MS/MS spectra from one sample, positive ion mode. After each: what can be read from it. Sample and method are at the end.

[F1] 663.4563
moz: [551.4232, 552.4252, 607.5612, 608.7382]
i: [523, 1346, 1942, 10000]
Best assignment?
Composition C42H64O4P+; not identified further. This scan alone may not settle the call. Some main peaks are unassigned, so the spectrum may be mixed. It comes off at 1279 s.

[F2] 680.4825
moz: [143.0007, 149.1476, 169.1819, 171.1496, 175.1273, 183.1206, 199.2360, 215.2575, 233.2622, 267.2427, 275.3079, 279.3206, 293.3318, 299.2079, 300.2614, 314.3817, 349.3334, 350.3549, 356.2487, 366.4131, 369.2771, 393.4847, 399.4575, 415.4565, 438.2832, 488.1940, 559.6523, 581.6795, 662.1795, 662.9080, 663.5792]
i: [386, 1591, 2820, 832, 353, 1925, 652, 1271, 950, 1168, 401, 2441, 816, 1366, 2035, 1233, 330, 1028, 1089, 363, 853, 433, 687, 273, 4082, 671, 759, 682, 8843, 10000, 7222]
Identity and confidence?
Best ion formula, uncertain: C42H67NO4P+. This ion alone may not settle the call. Some main peaks are unassigned, so the spectrum may be mixed. It comes off at 1281 s.

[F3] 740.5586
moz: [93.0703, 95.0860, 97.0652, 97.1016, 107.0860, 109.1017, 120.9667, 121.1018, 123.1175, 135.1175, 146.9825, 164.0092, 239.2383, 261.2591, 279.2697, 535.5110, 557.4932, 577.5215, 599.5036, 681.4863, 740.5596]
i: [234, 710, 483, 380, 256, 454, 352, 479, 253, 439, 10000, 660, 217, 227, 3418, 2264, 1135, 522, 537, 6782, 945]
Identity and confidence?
C40H80NNaO7P+; most likely C40H80NO7P as [M+Na]+. No structure assigned. Likely class: Glycerophospholipids. (p = 0.88). It comes off at 1284 s.
Peak formulas, by exact mass: 95.0860 C7H11+; 97.0652 C6H9O+; 109.1017 C8H13+; 121.1018 C9H13+; 135.1175 C10H15+; 146.9825 C2H5NaO4P+; 164.0092 C2H8NNaO4P+; 279.2697 C19H35O+; 535.5110 C35H67O3+; 577.5215 C37H69O4+; 681.4863 C37H71NaO7P+; 740.5596 precursor

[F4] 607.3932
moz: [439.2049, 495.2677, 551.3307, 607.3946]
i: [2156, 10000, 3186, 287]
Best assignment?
C38H56O4P+; most likely C38H55O4P as [M+H]+. No structure assigned. Likely class: Organic phosphoric acids and derivatives. (p = 0.88). It comes off at 1284 s.
Peak formulas, by exact mass: 439.2049 C26H32O4P+; 495.2677 C30H40O4P+; 551.3307 C34H48O4P+; 607.3946 precursor
Possible structures for C38H55O4P [M+H]+ (probability): CC(C)(C)c1ccc(OP(=O)(Oc2ccc(C(C)(C)C)cc2C(C)(C)C)Oc2ccc(C(C)(C)C)cc2C(C)(C)C)cc1 (in silico): 0.16; (2-tert-butylphenyl) bis(2,4-ditert-butylphenyl) phosphate, CC(C)(C)c1ccc(OP(=O)(Oc2ccccc2C(C)(C)C)Oc2ccc(C(C)(C)C)cc2C(C)(C)C)c(C(C)(C)C)c1: 0.04; something else: 0.80

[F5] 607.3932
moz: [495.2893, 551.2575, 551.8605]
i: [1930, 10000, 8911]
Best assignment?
Best ion formula, uncertain: C38H56O4P+. This scan alone may not settle the call. Some main peaks are unassigned, so the spectrum may be mixed. It comes off at 1284 s.

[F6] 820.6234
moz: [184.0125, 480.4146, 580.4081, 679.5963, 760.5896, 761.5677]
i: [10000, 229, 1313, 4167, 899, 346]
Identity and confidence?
Best ion formula, uncertain: C48H87NO7P+. This scan alone may not settle the call. It comes off at 1286 s.

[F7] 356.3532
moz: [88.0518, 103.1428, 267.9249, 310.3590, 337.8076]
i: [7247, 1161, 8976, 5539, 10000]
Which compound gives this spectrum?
Composition C22H46NO2+; not identified further. It comes off at 1286 s.

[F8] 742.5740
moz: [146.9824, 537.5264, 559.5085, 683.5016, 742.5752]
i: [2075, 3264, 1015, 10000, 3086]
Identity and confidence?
C40H82NNaO7P+; most likely C40H82NO7P as [M+Na]+. No structure assigned. Likely class: Glycerophospholipids. (p = 0.95). It comes off at 1298 s.
Peak formulas, by exact mass: 146.9824 C2H5NaO4P+; 537.5264 C35H69O3+; 683.5016 C37H73NaO7P+; 742.5752 precursor

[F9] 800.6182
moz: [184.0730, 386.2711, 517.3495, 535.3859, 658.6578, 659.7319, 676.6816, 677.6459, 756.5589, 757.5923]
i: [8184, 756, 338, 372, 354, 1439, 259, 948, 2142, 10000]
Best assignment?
Composition C45H87NO8P+; not identified further. It comes off at 1307 s.

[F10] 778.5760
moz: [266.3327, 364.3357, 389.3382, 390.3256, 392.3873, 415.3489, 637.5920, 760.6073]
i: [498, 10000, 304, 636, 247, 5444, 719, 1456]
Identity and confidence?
Composition C45H81NO7P+; not identified further. Likely class: Glycerophospholipids. This scan alone may not settle the call. (p = 0.92). It comes off at 1308 s.
Peak formulas, by exact mass: 637.5920 C44H77O2+

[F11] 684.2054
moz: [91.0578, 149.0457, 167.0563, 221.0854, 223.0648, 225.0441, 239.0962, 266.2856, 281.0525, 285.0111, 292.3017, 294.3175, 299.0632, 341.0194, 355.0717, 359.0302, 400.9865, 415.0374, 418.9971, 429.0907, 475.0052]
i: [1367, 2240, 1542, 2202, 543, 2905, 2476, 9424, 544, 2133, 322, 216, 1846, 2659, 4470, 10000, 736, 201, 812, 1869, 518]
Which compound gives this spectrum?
Likely siloxane background ion. (p = 0.95). It comes off at 1316 s.

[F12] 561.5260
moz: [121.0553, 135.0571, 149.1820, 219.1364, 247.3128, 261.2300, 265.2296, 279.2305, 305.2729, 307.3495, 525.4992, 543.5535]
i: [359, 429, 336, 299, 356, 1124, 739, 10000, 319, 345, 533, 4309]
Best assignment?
Best ion formula, uncertain: C37H69O3+. This scan alone may not settle the call. It comes off at 1316 s.

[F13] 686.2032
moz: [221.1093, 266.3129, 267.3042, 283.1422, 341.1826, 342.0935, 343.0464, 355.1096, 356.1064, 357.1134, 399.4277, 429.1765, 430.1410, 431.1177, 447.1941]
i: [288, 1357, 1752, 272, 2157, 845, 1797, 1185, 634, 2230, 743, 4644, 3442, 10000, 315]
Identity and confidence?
Likely siloxane background ion. This scan alone may not settle the call. (p = 0.93). It comes off at 1317 s.

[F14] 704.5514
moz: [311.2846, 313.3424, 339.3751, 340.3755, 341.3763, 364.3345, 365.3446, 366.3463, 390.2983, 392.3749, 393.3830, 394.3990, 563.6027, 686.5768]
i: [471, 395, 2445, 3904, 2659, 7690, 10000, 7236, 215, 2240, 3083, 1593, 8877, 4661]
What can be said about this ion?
Best ion formula, uncertain: C39H77NO7P+. The selected precursor is its M+2 isotope peak. It comes off at 1322 s.

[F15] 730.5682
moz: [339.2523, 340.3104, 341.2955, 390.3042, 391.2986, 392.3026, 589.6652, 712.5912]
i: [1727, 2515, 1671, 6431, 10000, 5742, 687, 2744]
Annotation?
Best ion formula, uncertain: C41H79NO7P+. The selected precursor is its M+2 isotope peak. It comes off at 1324 s.

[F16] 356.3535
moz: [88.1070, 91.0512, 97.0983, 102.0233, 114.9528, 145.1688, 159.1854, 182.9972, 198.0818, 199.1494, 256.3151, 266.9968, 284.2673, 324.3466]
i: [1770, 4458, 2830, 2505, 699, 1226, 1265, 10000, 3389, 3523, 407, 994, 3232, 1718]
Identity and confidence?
Composition C22H46NO2+; not identified further. Some main peaks are unassigned, so the spectrum may be mixed. It comes off at 1326 s.

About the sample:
Species: Homo sapiens
Instrument: LTQ Orbitrap Velos
Study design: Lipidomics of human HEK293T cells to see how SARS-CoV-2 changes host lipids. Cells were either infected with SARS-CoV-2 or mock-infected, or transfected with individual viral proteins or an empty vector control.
Strain: HEK293T
Treatment: viral protein NSP13 plasmid
Time: 48 h
Material: cells
Study: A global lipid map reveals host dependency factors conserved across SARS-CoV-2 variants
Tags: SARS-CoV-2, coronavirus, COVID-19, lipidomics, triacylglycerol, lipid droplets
